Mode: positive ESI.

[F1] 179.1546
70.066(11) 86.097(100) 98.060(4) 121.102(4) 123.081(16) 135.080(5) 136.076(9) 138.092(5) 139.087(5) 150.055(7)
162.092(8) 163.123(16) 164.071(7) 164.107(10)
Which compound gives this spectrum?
Ion formula C11H19N2+; adduct and structure open. A better scan would help confirm this. Confidence 0.96. RT = 139 s

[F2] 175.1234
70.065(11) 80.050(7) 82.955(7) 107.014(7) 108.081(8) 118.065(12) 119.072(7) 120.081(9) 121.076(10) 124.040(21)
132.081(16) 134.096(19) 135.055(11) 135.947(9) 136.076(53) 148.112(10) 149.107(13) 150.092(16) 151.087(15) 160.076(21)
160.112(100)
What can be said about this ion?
Mass differences fit HCN to 148.112. Tentative composition C11H15N2+. RT = 140 s

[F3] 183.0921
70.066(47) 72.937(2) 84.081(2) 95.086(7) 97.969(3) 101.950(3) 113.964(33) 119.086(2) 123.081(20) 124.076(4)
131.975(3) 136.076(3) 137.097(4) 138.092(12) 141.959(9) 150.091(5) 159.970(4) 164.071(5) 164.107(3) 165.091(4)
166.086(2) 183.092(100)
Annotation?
Low-mass fragments fit 95.086 C7H11+. RT = 137 s

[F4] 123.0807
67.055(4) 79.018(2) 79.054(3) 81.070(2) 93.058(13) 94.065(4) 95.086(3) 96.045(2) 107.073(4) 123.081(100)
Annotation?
Mass differences fit CO to 95.086, C2H2O to 81.070. Peaks explained: 95.086 C7H11+, 79.054 C6H7+, 67.055 C5H7+. Likely formula C8H10O ([M+H]+, ion C8H11O+). RT = 138 s

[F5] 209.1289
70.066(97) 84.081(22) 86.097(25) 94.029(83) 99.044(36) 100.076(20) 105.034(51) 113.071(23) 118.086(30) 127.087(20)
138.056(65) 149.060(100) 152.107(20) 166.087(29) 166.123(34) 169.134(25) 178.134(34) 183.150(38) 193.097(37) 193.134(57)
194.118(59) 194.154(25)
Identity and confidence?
Mass differences fit HNCO to 166.123. Ion formula C11H17N2O2+; adduct and structure open. A better scan would help confirm this. Confidence 0.98. RT = 139 s

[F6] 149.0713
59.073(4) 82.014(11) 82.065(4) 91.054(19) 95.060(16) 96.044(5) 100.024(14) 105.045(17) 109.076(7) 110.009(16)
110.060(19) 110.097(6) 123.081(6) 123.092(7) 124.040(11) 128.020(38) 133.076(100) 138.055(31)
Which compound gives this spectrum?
Tentative composition C8H9N2O+. RT = 141 s

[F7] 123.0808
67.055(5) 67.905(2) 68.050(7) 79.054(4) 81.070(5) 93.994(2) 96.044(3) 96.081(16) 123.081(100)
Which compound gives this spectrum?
Mass differences fit C2H2O to 81.070. Likely formula C8H10O ([M+H]+, ion C8H11O+). RT = 141 s

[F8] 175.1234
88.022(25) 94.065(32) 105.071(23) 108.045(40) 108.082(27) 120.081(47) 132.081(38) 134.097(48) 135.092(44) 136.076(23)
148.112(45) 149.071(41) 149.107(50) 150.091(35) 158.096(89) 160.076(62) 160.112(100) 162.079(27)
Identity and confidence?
Mass differences fit NH3 to 158.096, HCN to 148.112. Ion formula C11H15N2+; adduct and structure open. Confidence 0.98. RT = 137 s

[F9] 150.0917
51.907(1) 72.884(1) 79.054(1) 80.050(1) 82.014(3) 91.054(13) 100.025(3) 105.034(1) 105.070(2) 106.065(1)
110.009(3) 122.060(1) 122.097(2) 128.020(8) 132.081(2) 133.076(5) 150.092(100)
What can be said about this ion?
Mass differences fit H2O to 132.081, CO to 122.097, CH3NO to 105.070. Peaks explained: 132.081 C9H10N+, 91.054 C7H7+. Likely formula C9H11NO ([M+H]+, ion C9H12NO+). RT = 142 s

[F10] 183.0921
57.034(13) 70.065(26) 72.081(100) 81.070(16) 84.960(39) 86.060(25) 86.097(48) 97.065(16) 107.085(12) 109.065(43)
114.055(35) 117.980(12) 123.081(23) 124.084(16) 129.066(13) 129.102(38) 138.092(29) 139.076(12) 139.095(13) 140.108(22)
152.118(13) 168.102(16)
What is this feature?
Tentative composition C12H11N2+. The call may need more than this one scan. Some main peaks are unassigned, so the spectrum may be mixed. RT = 138 s

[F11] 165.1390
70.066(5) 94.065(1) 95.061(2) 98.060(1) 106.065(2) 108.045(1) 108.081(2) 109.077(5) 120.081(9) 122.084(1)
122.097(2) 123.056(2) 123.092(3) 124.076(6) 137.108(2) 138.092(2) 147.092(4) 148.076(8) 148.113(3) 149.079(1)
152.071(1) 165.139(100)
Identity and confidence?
Mass differences fit NH3 to 148.113, C3H6 to 123.092, C2H7N to 120.081, C4H8 to 109.077. Tentative composition C10H17N2+. Confidence 0.88. RT = 136 s

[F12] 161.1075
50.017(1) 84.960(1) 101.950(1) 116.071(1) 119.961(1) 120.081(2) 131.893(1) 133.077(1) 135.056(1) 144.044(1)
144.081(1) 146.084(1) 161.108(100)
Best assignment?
Mass differences fit NH3 to 144.081, C2H4 to 133.077. Ion formula C10H13N2+; adduct and structure open. RT = 137 s

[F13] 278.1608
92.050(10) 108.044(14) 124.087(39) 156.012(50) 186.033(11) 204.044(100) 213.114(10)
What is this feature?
Ion formula C12H24NO6+; adduct and structure open. A better scan would help confirm this. Some main peaks are unassigned, so the spectrum may be mixed. RT = 142 s

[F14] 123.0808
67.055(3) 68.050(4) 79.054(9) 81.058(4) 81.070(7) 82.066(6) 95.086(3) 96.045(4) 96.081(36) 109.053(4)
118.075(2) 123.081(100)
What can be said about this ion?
Mass differences fit C2H2O to 81.070. Peaks explained: 81.070 C6H9+, 79.054 C6H7+, 67.055 C5H7+. Likely formula C8H10O ([M+H]+, ion C8H11O+). RT = 136 s

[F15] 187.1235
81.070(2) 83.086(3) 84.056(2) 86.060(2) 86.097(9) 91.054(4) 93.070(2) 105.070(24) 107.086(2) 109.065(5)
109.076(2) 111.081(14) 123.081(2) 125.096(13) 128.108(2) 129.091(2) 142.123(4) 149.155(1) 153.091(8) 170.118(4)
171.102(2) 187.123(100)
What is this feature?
Assigned ions: 109.076 C6H9N2+, 107.086 C8H11+, 105.070 C8H9+, 93.070 C7H9+, 91.054 C7H7+, 83.086 C6H11+. Tentative composition C12H15N2+. RT = 138 s

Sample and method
Organism: Homo sapiens
Acquired on: Q Exactive
Study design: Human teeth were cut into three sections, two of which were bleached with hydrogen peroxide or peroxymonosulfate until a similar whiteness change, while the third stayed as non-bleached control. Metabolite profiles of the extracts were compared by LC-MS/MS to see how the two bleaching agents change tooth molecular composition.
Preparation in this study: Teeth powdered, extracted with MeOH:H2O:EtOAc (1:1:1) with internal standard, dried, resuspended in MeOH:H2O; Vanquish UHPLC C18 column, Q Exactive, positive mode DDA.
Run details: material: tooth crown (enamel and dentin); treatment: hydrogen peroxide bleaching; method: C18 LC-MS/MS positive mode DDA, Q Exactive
Project: phase 3 300 human teeth samples
